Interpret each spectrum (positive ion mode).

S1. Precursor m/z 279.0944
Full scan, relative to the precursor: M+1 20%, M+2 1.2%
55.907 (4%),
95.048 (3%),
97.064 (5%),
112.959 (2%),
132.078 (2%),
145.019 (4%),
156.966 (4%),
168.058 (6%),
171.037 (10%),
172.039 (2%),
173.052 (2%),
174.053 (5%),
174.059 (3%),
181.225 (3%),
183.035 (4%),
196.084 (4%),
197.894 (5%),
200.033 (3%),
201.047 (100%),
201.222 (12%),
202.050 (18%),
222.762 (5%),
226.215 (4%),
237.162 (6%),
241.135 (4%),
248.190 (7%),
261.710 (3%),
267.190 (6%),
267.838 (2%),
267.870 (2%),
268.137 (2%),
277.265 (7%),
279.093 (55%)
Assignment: [M+H]+ of C18H15OP; best candidate, uncertain: Triphenylphosphine oxide, O=P(c1ccccc1)(c1ccccc1)c1ccccc1. Class: Benzene and substituted derivatives. Retention time: 585 s. Collision energy 15.
Ranked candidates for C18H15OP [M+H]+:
- Triphenylphosphine oxide, O=P(c1ccccc1)(c1ccccc1)c1ccccc1, p=0.61
- none of these, p=0.39
Peak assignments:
- 201.047 C12H10OP+ (loss of C6H6)
- 279.093 C18H16OP+ (precursor)

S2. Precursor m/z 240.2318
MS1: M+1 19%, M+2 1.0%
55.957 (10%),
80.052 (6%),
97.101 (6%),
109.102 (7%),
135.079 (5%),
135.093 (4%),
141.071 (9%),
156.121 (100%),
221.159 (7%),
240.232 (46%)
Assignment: Ion formula probably C15H30NO+. May be an in-source fragment. Much of the strong signal is not assigned to this ion. Retention time: 589 s. Collision energy 15.

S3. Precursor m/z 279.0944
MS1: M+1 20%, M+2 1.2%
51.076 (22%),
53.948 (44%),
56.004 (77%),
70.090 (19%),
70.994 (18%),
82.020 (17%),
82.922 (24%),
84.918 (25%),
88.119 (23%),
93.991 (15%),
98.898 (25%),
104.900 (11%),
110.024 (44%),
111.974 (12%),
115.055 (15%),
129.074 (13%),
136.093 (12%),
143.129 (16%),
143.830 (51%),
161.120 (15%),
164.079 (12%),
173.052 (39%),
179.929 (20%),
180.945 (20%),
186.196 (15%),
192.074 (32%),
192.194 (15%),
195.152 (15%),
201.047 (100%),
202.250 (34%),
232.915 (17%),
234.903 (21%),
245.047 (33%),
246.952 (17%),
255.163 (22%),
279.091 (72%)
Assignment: [M+H]+ of C18H15OP; best candidate, uncertain: Triphenylphosphine oxide, O=P(c1ccccc1)(c1ccccc1)c1ccccc1. Much of the strong signal is not assigned to this ion. Retention time: 584 s. Collision energy 15.

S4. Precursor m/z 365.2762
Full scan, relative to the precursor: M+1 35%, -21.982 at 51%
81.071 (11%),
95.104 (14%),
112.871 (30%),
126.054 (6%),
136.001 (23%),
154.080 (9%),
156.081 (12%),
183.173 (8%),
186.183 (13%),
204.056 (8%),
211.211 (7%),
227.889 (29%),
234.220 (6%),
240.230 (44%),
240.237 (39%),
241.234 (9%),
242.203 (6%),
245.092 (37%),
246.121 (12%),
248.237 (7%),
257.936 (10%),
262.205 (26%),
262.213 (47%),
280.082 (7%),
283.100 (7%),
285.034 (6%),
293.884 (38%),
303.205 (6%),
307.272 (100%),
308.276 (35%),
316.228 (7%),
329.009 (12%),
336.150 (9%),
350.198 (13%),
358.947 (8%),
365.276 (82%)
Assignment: Tentatively Lauramidopropyl betaine, CCCCCCCCCCCC(=O)NCCC[N+](C)(C)CC(=O)[O-] or a related isomer (C19H38N2O3, [M+Na]+). Retention time: 589 s. Collision energy 15.
Ranked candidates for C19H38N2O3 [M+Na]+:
- Lauramidopropyl betaine, CCCCCCCCCCCC(=O)NCCC[N+](C)(C)CC(=O)[O-], p=0.57
- none of these, p=0.43
Peak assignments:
- 81.071 C6H9+
- 126.054 C6H8NO2+
- 183.173 C12H23O+ (loss of C7H15N2NaO2)
- 186.183 C11H24NO+ (loss of C8H14NNaO2)
- 240.230 C15H30NO+ (loss of C4H8NNaO2)
- 365.276 C19H38N2NaO3+ (precursor)

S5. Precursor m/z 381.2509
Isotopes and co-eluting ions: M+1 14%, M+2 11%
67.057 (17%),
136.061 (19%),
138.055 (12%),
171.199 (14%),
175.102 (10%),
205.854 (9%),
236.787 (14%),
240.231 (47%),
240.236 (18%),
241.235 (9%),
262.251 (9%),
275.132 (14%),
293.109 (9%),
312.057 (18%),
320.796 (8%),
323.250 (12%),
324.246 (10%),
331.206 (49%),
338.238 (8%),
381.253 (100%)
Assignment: Composition C19H38KN2O3+; not identified further. This ion alone may not settle the call. Retention time: 590 s. Collision energy 15.

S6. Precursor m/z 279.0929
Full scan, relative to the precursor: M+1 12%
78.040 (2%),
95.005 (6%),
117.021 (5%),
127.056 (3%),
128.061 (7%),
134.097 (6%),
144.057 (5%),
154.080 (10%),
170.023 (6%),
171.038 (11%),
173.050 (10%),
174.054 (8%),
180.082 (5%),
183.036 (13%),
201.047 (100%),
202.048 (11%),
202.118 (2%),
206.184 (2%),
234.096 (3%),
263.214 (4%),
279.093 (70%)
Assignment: [M+H]+ of C18H15OP, probably Triphenylphosphine oxide, O=P(c1ccccc1)(c1ccccc1)c1ccccc1. Class: Benzene and substituted derivatives. A better scan would help confirm this. Retention time: 555 s. Collision energy 15.
Ranked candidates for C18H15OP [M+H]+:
- Triphenylphosphine oxide, O=P(c1ccccc1)(c1ccccc1)c1ccccc1, p=0.88
- none of these, p=0.12
Peak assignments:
- 201.047 C12H10OP+ (loss of C6H6)
- 279.093 C18H16OP+ (precursor)

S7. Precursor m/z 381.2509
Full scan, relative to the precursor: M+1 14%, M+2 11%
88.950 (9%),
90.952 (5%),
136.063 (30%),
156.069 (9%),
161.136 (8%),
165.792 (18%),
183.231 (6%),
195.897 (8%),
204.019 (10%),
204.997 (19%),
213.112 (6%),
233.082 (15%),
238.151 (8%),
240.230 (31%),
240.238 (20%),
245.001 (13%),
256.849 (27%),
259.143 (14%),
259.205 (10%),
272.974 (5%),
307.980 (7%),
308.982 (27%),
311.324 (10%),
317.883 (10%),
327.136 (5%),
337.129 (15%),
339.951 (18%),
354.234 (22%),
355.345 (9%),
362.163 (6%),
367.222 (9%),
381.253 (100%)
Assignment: Composition C19H38KN2O3+; not identified further. This ion alone may not settle the call. Much of the strong signal is not assigned to this ion. Retention time: 589 s. Collision energy 15.

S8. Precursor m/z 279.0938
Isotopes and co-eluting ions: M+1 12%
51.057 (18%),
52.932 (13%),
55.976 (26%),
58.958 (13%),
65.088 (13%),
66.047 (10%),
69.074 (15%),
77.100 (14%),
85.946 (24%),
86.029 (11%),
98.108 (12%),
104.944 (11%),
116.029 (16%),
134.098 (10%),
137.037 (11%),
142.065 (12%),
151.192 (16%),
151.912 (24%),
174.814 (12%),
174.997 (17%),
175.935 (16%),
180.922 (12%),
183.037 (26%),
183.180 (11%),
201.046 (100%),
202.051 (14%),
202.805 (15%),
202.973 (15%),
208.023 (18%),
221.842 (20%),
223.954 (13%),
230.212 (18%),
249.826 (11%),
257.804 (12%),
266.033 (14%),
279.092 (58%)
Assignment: [M+H]+ of C18H15OP; best candidate, uncertain: Triphenylphosphine oxide, O=P(c1ccccc1)(c1ccccc1)c1ccccc1. Much of the strong signal is not assigned to this ion. Retention time: 574 s. Collision energy 15.

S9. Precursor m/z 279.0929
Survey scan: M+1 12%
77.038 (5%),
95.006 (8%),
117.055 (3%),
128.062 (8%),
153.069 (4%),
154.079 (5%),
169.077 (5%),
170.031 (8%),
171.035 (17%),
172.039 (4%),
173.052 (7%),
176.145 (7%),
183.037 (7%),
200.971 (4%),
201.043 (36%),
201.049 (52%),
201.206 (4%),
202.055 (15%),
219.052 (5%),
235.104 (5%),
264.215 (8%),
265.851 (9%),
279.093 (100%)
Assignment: Composition C18H16OP+; not identified further. Retention time: 555 s. Collision energy 15.

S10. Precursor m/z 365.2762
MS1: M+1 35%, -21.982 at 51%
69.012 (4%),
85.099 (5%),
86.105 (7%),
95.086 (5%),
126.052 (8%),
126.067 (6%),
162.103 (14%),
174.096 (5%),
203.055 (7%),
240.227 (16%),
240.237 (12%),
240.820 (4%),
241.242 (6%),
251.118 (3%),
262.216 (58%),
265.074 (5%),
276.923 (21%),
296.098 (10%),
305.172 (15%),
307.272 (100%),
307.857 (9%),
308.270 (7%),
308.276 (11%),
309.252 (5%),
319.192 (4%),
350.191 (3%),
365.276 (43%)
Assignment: Tentatively Lauramidopropyl betaine, CCCCCCCCCCCC(=O)NCCC[N+](C)(C)CC(=O)[O-] or a related isomer (C19H38N2O3, [M+Na]+). Retention time: 589 s. Collision energy 15.
Ranked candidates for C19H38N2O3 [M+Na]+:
- Lauramidopropyl betaine, CCCCCCCCCCCC(=O)NCCC[N+](C)(C)CC(=O)[O-], p=0.61
- none of these, p=0.39
Peak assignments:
- 85.099 C6H13+
- 95.086 C7H11+
- 126.052 C4H9NNaO2+
- 365.276 C19H38N2NaO3+ (precursor)

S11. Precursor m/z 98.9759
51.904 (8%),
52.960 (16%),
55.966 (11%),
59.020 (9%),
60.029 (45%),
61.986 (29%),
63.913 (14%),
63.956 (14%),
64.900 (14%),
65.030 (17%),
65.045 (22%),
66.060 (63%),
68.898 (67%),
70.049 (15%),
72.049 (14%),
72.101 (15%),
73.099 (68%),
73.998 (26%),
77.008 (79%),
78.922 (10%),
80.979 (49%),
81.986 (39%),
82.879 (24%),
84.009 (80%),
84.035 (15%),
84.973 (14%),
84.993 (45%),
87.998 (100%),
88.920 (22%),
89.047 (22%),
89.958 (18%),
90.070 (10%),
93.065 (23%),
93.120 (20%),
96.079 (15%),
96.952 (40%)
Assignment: No confident match or formula. The spectrum may be mixed. Retention time: 546 s. Collision energy 15.

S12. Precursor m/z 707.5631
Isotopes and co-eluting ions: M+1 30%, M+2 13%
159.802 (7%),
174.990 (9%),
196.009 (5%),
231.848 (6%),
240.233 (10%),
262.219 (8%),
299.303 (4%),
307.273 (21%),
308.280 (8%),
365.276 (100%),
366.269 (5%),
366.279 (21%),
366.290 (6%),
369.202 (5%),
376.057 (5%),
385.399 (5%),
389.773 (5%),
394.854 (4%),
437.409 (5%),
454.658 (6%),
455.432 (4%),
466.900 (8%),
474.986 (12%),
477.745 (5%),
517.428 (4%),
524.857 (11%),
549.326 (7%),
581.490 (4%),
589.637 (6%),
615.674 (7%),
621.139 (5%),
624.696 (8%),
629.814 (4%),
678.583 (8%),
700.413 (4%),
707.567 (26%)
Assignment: Tentatively Lauramidopropyl betaine, CCCCCCCCCCCC(=O)NCCC[N+](C)(C)CC(=O)[O-] or a related isomer (C19H38N2O3, [2M+Na]+). This ion alone may not settle the call. Retention time: 591 s. Collision energy 15.
Peak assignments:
- 240.233 C15H30NO+
- 262.219 C17H28NO+
- 299.303 C18H39N2O+
- 385.399 C25H53O2+
- 707.567 C38H76N4NaO6+ (precursor)

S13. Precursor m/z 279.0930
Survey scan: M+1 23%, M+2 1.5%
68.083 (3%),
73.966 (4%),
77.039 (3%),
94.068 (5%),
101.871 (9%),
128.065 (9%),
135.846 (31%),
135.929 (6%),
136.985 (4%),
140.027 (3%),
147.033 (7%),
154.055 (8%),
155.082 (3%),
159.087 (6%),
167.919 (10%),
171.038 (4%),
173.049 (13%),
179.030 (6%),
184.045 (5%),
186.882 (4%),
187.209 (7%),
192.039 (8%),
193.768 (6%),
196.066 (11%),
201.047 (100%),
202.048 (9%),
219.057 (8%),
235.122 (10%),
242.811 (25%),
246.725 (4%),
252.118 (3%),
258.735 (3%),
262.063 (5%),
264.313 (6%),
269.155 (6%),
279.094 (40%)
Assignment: [M+H]+ of C18H15OP; best candidate, uncertain: Triphenylphosphine oxide, O=P(c1ccccc1)(c1ccccc1)c1ccccc1. Class: Benzene and substituted derivatives. Retention time: 564 s. Collision energy 15.
Ranked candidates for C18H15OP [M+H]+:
- Triphenylphosphine oxide, O=P(c1ccccc1)(c1ccccc1)c1ccccc1, p=0.61
- none of these, p=0.39
Peak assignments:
- 201.047 C12H10OP+ (loss of C6H6)
- 279.094 C18H16OP+ (precursor)

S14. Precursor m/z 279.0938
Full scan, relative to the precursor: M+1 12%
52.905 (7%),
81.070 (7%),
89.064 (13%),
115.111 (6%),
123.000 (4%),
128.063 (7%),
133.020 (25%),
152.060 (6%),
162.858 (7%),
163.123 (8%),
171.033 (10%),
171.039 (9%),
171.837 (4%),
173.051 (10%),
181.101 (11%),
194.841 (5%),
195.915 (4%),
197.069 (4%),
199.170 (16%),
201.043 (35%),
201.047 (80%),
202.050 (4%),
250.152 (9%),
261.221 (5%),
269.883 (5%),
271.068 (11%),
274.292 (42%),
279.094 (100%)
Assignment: [M+H]+ of C18H15OP; best candidate, uncertain: Triphenylphosphine oxide, O=P(c1ccccc1)(c1ccccc1)c1ccccc1. Retention time: 575 s. Collision energy 15.
Ranked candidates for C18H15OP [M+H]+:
- Triphenylphosphine oxide, O=P(c1ccccc1)(c1ccccc1)c1ccccc1, p=0.61
- 2-diphenylphosphanylphenol, Oc1ccccc1P(c1ccccc1)c1ccccc1, p=0.09
- 4-diphenylphosphanylphenol, Oc1ccc(P(c2ccccc2)c2ccccc2)cc1, p=0.03
- none of these, p=0.27
Peak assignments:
- 123.000 C6H4OP+ (loss of C12H12)
- 201.043 C12H10OP+ (loss of C6H6)
- 201.047 C12H10OP+ (loss of C6H6)
- 279.094 C18H16OP+ (precursor)

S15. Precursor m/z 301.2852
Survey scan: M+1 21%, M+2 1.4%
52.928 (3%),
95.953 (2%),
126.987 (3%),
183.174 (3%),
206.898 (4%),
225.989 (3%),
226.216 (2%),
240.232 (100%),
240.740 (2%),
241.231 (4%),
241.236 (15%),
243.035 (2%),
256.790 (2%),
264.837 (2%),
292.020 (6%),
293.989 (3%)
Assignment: [M+H]+ of C17H36N2O2; probably lauramidopropyl dimethylamine oxide, CCCCCCCCCCCC(=O)NCCC[N+](C)(C)[O-] or a near isomer. Class: Fatty Acyls. A better scan would help confirm this. Retention time: 594 s. Collision energy 15.
Ranked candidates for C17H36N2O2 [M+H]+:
- lauramidopropyl dimethylamine oxide, CCCCCCCCCCCC(=O)NCCC[N+](C)(C)[O-], p=0.71
- none of these, p=0.29
Peak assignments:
- 240.232 C15H30NO+ (loss of C2H7NO)

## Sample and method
Instrument: Waters SYNAPT G2-S
